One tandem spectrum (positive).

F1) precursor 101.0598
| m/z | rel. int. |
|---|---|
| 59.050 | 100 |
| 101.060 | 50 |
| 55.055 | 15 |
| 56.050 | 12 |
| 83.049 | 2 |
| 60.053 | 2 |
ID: C5H9O2+; most likely C5H8O2 as [M+H]+. No structure assigned. Observed at 17 s.
Candidates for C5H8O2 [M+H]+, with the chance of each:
5-valerolactone, O=C1CCCCO1, p=0.37
CCC(=O)C(C)=O, p=0.08
Allyl acetate, C=CCOC(C)=O, p=0.04
none of these, p=0.51
Peak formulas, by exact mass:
55.055 C4H7+ loss of CH2O2
59.050 C3H7O+ loss of C2H2O
101.060 precursor

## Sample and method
Instrument: Q Exactive
Run type: standard
Method: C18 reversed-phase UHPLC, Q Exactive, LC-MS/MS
Material: Sigma chemical standard mixture
Project: ONR - Primary - Standards
